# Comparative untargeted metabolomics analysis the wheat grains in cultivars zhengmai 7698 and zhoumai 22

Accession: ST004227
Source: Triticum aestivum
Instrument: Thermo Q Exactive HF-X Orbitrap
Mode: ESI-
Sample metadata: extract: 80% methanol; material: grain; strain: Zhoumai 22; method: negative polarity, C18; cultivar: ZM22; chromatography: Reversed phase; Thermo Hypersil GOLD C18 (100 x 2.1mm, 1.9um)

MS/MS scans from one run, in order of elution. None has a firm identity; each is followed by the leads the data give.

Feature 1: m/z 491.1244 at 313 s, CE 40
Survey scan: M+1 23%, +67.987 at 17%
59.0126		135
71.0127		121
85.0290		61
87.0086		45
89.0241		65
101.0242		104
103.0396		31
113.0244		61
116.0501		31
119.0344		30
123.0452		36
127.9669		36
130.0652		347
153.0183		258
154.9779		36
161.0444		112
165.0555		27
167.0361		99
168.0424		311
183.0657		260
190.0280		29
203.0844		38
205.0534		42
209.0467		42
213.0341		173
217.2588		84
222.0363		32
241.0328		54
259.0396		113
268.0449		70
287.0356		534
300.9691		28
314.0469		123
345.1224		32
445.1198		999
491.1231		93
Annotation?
Formula: undetermined. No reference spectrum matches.

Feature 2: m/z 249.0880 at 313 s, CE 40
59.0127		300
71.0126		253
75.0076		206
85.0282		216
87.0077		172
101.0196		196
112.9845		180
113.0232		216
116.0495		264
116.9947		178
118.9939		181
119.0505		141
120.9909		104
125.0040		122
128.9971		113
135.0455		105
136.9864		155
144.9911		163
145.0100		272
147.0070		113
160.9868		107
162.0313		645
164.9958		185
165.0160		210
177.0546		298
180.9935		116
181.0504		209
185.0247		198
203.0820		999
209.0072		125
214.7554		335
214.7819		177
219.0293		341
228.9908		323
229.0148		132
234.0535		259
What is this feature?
Tentative composition C12H13N2O4-. The spectrum may be mixed.

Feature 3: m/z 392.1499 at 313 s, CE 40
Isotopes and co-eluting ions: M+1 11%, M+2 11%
58.0292		55 <C2H4NO->
59.0131		135 <C2H3O2->
69.0674		45
71.0132		50 <C3H3O2->
74.0242		100 <C2H4NO2->
89.0241		67 <C3H5O3->
98.0068		38 <C4H4NS->
99.0562		151 <C4H7N2O->
119.0536		134 <C5H11OS->
128.0341		434 <C5H6NO3->
135.0582		41 <C4H11N2OS->
143.0451		543 <C5H7N2O3->
144.0460		45
146.0468		78 <C8H6N2O-•>
153.0674		45
179.0476		135
195.1852		40 <C12H23N2->
210.0906		115
217.9152		308
245.0968		45
249.0609		41
254.0776		272 <C10H12N3O5->
263.1095		58
272.0885		324 <C12H16O7-•>
300.9962		86
324.1384		381
374.1454		144
392.1486		999 <precursor>
Best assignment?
C15H26N3O7S-; most likely C15H27N3O7S as [M-H]-. No structure assigned. Class: Carboxylic acids and derivatives. Confidence 0.94.
Candidates for C15H27N3O7S [M-H]-, with the chance of each: CC(C)(CCO)SCC(NC(=O)CCC(N)C(=O)O)C(=O)NCC(=O)O 17%; something else 83%

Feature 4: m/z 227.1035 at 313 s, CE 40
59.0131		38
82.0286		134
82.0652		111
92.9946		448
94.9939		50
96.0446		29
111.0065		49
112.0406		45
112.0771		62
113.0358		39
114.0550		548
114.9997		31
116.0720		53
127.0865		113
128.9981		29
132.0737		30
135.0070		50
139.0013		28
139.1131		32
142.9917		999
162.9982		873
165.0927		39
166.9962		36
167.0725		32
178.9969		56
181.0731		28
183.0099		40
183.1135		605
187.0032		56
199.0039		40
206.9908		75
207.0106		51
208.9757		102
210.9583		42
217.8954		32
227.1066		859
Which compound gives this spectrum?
Neutral losses: CO2 to 183.1135. Formula: undetermined. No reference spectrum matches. The spectrum may be mixed.

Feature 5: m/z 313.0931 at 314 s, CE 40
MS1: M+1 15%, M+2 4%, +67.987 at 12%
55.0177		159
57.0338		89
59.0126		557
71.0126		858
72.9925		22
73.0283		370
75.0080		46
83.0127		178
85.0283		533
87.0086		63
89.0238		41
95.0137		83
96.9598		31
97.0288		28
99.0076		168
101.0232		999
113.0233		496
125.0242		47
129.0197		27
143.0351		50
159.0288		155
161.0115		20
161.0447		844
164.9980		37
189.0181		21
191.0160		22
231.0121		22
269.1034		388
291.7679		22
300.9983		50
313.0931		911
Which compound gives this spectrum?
Formula: undetermined. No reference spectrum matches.

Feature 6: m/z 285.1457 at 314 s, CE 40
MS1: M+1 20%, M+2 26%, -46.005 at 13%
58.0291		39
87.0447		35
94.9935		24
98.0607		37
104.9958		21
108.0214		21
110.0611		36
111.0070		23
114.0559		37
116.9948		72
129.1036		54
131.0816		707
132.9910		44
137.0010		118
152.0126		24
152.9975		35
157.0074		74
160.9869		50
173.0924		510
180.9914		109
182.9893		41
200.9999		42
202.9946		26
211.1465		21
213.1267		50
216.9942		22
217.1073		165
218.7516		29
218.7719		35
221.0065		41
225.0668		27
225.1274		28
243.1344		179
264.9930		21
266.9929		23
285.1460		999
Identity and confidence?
Neutral losses: C2H2O to 243.1344. Candidate ion formulas, none certain: C13H21N2O5-, score 0.46. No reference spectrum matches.

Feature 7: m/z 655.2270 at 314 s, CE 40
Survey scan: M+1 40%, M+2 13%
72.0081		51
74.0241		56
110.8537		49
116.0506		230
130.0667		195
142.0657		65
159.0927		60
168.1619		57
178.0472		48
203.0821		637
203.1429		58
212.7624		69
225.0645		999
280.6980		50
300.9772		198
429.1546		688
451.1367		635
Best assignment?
Formula: undetermined. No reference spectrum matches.

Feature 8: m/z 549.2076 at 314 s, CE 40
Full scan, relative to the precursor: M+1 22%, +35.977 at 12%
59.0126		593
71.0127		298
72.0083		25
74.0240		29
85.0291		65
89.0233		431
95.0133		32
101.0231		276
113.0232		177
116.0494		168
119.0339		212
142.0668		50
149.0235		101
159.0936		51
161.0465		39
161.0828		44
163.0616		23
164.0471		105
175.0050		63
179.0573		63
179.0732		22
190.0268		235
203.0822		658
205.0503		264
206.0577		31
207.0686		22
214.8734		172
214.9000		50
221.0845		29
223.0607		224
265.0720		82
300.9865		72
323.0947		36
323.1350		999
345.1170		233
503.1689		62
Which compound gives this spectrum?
Formula: undetermined. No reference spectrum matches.

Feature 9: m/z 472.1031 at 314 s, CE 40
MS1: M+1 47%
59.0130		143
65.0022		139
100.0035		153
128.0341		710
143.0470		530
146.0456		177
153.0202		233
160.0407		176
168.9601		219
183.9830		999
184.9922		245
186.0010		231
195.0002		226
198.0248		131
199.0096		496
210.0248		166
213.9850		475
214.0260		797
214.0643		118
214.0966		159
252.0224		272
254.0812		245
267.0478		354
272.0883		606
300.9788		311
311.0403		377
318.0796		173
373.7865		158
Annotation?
Formula: undetermined. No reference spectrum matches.

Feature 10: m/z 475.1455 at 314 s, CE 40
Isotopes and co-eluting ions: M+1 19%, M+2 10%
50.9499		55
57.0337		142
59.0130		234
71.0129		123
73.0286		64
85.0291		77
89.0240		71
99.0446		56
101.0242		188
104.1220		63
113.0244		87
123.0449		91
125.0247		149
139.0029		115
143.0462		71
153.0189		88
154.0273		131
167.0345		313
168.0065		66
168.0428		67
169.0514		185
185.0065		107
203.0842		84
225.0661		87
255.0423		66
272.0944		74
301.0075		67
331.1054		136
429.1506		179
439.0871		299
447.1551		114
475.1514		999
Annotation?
Formula: undetermined. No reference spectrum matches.

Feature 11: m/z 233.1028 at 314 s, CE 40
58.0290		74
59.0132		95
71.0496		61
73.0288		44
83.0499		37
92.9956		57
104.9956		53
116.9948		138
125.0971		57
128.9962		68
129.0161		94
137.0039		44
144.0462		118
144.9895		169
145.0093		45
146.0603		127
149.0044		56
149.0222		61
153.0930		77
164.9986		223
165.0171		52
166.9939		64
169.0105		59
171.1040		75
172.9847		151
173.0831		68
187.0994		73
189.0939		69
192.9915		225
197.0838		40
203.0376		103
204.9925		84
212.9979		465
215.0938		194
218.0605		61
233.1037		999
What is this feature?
Formula: undetermined. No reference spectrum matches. The spectrum may be mixed.

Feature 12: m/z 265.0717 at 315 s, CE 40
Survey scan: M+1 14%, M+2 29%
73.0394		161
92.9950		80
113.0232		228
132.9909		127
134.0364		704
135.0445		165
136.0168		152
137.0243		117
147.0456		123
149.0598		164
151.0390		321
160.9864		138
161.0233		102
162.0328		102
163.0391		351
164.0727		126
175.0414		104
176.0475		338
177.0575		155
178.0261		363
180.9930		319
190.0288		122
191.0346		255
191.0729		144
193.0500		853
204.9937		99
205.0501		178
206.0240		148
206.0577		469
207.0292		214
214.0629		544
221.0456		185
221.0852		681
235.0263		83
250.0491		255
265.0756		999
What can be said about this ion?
Neutral losses: C2H4O2 to 205.0501. Formula: undetermined. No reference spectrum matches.

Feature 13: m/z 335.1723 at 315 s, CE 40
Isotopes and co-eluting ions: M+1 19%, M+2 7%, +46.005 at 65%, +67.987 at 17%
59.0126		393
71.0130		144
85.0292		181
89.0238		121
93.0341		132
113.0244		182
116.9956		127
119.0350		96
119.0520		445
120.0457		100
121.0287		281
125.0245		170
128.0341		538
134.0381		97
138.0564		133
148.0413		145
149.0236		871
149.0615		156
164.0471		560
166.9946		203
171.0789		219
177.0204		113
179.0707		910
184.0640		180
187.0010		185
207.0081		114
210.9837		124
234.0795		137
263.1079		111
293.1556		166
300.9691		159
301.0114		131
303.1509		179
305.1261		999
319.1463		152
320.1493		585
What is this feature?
Formula: undetermined. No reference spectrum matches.

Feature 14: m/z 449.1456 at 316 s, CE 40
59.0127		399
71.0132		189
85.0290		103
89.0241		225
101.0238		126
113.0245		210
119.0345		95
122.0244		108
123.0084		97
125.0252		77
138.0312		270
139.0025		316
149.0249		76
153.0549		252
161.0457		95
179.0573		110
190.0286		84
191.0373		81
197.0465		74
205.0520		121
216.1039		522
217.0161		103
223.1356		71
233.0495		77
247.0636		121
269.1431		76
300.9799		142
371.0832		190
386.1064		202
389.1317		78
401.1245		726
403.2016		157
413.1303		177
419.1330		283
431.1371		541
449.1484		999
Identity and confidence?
Neutral losses: CH2O to 419.1330. Formula: undetermined. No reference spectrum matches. The spectrum may be mixed.

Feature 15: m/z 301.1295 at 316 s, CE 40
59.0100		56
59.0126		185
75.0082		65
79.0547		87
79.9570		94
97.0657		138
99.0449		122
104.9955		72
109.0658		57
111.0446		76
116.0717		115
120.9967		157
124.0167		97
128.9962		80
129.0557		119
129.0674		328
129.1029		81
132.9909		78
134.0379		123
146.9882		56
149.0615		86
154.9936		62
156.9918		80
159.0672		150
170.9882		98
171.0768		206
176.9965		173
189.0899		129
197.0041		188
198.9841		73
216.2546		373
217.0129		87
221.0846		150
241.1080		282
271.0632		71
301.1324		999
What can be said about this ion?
Neutral losses: C2H4O2 to 241.1080. Formula: undetermined. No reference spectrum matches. The spectrum may be mixed.

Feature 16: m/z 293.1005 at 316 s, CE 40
59.0126		165 <C2H3O2->
71.0127		64 <C3H3O2->
72.0079		66 <C2H2NO2->
85.0288		17
89.0233		86 <C3H5O3->
96.9595		25
100.0028		490 <C3H2NO3->
100.0399		27
101.0242		40 <C4H5O3->
113.0247		41 <C5H5O3->
119.0338		47 <C4H7O4->
119.0498		21
127.0517		39
129.0587		25
130.0651		218
130.0866		18
131.0707		19
133.0382		58
144.0292		385 <C5H6NO4->
147.0453		22
148.0619		515 <C6H6N5->
157.0784		35
161.0483		26
161.9797		18
164.0707		69
164.9982		22
188.9998		23
208.9863		17
214.1233		158
224.9988		20
225.0273		33
225.0408		32
225.0642		999
249.0750		45
269.0582		24
275.1035		58
Which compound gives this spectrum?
Tentative composition C11H13N6O4-. Confidence 0.55. The spectrum may be mixed.
